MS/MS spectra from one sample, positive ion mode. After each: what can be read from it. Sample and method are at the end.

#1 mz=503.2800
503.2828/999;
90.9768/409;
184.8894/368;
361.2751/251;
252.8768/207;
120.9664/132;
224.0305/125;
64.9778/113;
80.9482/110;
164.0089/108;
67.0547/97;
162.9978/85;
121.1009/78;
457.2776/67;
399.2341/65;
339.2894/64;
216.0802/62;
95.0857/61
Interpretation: By mass alone: 121.1009 C9H13+, 95.0857 C7H11+, 67.0547 C5H7+. Formula: undetermined. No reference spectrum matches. Retention time: 7.7 min.

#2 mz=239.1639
193.1015/999;
134.0966/371;
89.0600/328;
113.9636/323;
95.0858/285 (C7H11+);
178.0778/282;
221.1543/258 (C14H21O2+ (loss of H2O));
155.9748/239;
239.1648/231 (precursor);
69.0704/219 (C5H9+);
83.0857/215 (C6H11+);
105.0338/212 (C7H5O+);
109.0648/207 (C7H9O+);
130.0500/203;
119.0858/193 (C9H11+);
123.0804/192 (C8H11O+);
221.1177/190;
109.0286/188 (C6H5O2+)
Interpretation: Ion formula C14H23O3+; adduct and structure open. Retention time: 8.2 min.

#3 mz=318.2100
163.1485/999 (C12H19+);
78.0375/570 (C2H8NS+);
194.1179/517;
93.0701/391 (C7H9+);
95.0857/333 (C7H11+);
79.0546/327 (C6H7+);
81.0702/307 (C6H9+);
107.0857/278 (C8H11+);
125.0600/259 (C7H9O2+);
121.1014/252 (C9H13+);
223.1694/241 (C14H23O2+ (loss of C2H9NOS));
139.0755/208 (C8H11O2+);
161.1328/194 (C12H17+);
130.0501/180 (C5H8NO3+);
109.1014/170 (C8H13+);
165.0912/153 (C10H13O2+);
301.1415/146;
67.0547/144 (C5H7+)
Interpretation: Best ion formula, uncertain: C16H32NO3S+. This scan alone may not settle the call. Retention time: 3.6 min.

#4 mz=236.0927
236.0920/999 (precursor);
121.0285/883 (C7H5O2+);
159.0676/672 (C10H9NO+•);
150.0075/653;
195.1017/349;
168.0184/288;
131.0362/287 (C8H5NO+•);
173.0237/265;
177.0548/245 (C10H9O3+ (loss of C2H5NO));
56.9653/218;
151.0514/184;
150.0624/182;
91.0543/178 (C7H7+);
176.0704/178 (C10H10NO2+ (loss of C2H4O2));
123.0205/173;
172.0573/160;
122.0311/156;
72.0814/124 (C4H10N+)
Interpretation: Ion formula C12H14NO4+; adduct and structure open. This scan alone may not settle the call. Retention time: 4.5 min.

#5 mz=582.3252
149.0964/999 (C10H13O+);
371.2589/140;
161.1328/105 (C12H17+);
235.1696/99 (C15H23O2+);
297.1230/85;
217.1593/38;
121.1013/34;
150.0998/34;
189.1275/31
Interpretation: Best ion formula, uncertain: C28H49NNaO10+. Another ion of the same compound would help confirm this. Retention time: 4.3 min.

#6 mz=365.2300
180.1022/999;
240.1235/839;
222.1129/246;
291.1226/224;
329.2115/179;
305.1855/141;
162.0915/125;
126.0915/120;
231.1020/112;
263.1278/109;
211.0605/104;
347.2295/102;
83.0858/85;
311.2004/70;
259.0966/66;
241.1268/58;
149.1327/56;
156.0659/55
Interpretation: By mass alone: 156.0659 C7H10NO3+, 149.1327 C11H17+, 126.0915 C7H12NO+, 83.0858 C6H11+. Formula: undetermined. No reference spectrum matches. Retention time: 3.3 min.

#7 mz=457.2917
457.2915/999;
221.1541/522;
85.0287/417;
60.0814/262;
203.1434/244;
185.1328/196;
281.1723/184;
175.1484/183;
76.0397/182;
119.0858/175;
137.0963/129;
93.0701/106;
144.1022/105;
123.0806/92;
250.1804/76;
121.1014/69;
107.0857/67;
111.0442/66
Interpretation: By mass alone: 144.1022 C7H14NO2+, 137.0963 C9H13O+, 123.0806 C8H11O+, 121.1014 C9H13+, 119.0858 C9H11+, 111.0442 C6H7O2+, 107.0857 C8H11+, 93.0701 C7H9+, 85.0287 C4H5O2+, 76.0397 C2H6NO2+, 60.0814 C3H10N+. Possible markers: 85.0287 (the acylcarnitine marker). Ranked ion formulas (unconfirmed): C23H41N2O7+ (100% of fragment height). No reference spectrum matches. Retention time: 3.2 min.

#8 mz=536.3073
85.0287/999 (C4H5O2+);
360.2753/956 (C19H38NO5+);
536.3073/378 (precursor);
163.1485/181 (C12H19+);
181.1590/166 (C12H21O+);
60.0813/157 (C3H10N+);
283.1906/135 (C16H27O4+);
141.0184/104 (C6H5O4+);
361.2780/80;
199.1696/78 (C12H23O2+);
121.1014/59 (C9H13+);
81.0702/53 (C6H9+);
103.0391/47 (C4H7O3+);
144.1021/43 (C7H14NO2+);
107.0858/42 (C8H11+);
95.0858/36
Interpretation: C25H46NO11+; most likely C25H45NO11 as [M+H]+. No structure assigned. Retention time: 3.2 min.

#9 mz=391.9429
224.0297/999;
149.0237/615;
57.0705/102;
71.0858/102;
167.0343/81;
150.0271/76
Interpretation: By mass alone: 71.0858 C5H11+, 57.0705 C4H9+. Formula: undetermined. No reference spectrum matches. Retention time: 6.2 min.

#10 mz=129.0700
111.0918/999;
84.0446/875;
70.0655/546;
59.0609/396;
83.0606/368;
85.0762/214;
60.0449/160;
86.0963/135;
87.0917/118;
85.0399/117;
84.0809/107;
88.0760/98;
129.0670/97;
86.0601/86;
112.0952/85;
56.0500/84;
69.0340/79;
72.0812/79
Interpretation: Formula: undetermined. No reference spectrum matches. Retention time: 6.1 min.

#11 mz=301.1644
183.1382/999 (C11H19O2+);
201.1486/783 (C11H21O3+);
81.0702/733 (C6H9+);
101.0235/604 (C4H5O3+);
151.1121/420 (C10H15O+);
169.1227/358 (C10H17O2+);
123.1170/327 (C9H15+);
109.1014/307 (C8H13+);
85.0287/273 (C4H5O2+);
69.0703/245 (C5H9+);
93.0702/224 (C7H9+);
133.1012/202 (C10H13+);
95.0857/174 (C7H11+);
67.0547/149 (C5H7+);
109.0649/144 (C7H9O+);
254.0338/139;
95.0492/125 (C6H7O+);
85.0650/125 (C5H9O+)
Interpretation: Best ion formula, uncertain: C15H25O6+. Retention time: 4.5 min.

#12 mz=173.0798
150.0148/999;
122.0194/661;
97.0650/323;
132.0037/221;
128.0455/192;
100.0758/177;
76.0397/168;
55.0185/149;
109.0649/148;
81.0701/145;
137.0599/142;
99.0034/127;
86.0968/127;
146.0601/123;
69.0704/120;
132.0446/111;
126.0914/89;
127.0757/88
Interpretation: Neutral losses: 2 H2O to 137.0599, CH2O2 + H2O to 109.0649. By mass alone: 127.0757 C7H11O2+, 109.0649 C7H9O+, 100.0758 C5H10NO+, 97.0650 C6H9O+, 81.0701 C6H9+, 69.0704 C5H9+, 55.0185 C3H3O+. Formula: undetermined. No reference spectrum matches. Retention time: 4.6 min.

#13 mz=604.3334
428.3014/999 (C23H42NO6+);
85.0287/328 (C4H5O2+);
249.1853/196 (C16H25O2+);
60.0813/164 (C3H10N+);
121.1014/133 (C9H13+);
429.3057/103;
137.0964/71 (C9H13O+);
351.2175/65 (C20H31O5+);
135.1170/63 (C10H15+);
213.1642/55 (C16H21+);
133.1013/51 (C10H13+);
604.3349/51 (precursor);
83.0858/48 (C6H11+);
144.1022/47 (C7H14NO2+);
356.2672/45;
231.1748/44 (C16H23O+);
147.1169/40;
119.0858/40
Interpretation: C29H50NO12+; most likely C29H49NO12 as [M+H]+. No structure assigned. Retention time: 3.6 min.

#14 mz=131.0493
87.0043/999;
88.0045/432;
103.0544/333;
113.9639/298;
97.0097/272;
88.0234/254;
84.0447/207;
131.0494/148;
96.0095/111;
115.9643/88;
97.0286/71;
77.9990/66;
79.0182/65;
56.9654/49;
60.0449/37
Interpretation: Ion formula C9H7O+; adduct and structure open. Possibly formed in the source. Much of the strong signal is not assigned to this ion. Retention time: 4.6 min.

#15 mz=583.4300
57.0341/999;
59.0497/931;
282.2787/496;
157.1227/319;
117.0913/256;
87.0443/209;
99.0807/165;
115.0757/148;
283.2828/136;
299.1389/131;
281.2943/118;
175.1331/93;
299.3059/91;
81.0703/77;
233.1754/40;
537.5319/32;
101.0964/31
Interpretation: By mass alone: 157.1227 C9H17O2+, 117.0913 C6H13O2+, 115.0757 C6H11O2+, 99.0807 C6H11O+, 87.0443 C4H7O2+, 81.0703 C6H9+, 59.0497 C3H7O+, 57.0341 C3H5O+. Formula: undetermined. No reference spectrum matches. Retention time: 6.0 min.

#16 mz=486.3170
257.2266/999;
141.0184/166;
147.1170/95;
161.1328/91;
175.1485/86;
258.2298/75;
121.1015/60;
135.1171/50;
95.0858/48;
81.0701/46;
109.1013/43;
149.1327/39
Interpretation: By mass alone: 161.1328 C12H17+, 147.1170 C11H15+, 135.1171 C10H15+, 121.1015 C9H13+. Ranked ion formulas (unconfirmed): C24H44N3O7+ (100% of fragment height). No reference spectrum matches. Retention time: 4.1 min.

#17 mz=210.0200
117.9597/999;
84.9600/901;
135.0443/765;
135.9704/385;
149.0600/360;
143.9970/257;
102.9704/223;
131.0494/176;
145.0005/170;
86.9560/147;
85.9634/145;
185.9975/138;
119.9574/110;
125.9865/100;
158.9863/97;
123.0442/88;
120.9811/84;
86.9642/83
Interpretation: Likely inorganic or metal-containing ion. Retention time: 7.7 min.

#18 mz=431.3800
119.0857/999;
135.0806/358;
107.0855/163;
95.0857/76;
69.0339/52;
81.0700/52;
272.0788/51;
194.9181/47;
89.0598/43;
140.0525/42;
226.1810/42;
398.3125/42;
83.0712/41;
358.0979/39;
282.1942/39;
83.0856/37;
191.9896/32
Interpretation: By mass alone: 135.0806 C9H11O+, 119.0857 C9H11+, 107.0855 C8H11+, 95.0857 C7H11+, 81.0700 C6H9+, 69.0339 C4H5O+. Formula: undetermined. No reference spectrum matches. Retention time: 5.8 min.

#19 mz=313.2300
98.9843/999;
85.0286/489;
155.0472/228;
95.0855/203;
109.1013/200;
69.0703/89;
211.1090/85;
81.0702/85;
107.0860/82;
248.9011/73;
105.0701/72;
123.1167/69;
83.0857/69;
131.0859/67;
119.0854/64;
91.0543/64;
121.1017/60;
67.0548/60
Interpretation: By mass alone: 123.1167 C9H15+, 121.1017 C9H13+, 109.1013 C8H13+, 107.0860 C8H11+, 105.0701 C8H9+, 95.0855 C7H11+, 91.0543 C7H7+, 85.0286 C4H5O2+, 83.0857 C6H11+, 81.0702 C6H9+, 69.0703 C5H9+, 67.0548 C5H7+. Formula: undetermined. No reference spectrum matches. Retention time: 5.2 min.

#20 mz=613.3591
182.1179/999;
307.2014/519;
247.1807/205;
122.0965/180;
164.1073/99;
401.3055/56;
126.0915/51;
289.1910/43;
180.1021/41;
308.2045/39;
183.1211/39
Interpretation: Best ion formula, uncertain: C32H53O11+. Another ion of the same compound would help confirm this. Much of the strong signal is not assigned to this ion. Retention time: 3.5 min.

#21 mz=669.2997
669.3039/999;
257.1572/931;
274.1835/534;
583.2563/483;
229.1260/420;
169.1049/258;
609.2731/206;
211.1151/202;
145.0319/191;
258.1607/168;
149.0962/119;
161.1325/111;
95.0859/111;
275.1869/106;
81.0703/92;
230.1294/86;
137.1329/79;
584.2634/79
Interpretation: By mass alone: 161.1325 C12H17+, 149.0962 C10H13O+, 137.1329 C10H17+, 95.0859 C7H11+, 81.0703 C6H9+. Formula: undetermined. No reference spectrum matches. Retention time: 3.9 min.

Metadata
Organism: Homo sapiens
Mass spectrometer: Q Exactive
Material: urine
Clinical group: healthy
Extract: methanol
Method: C18 positive ESI, Q Exactive
Study: Amerindians UrbanizationGradient
Accession: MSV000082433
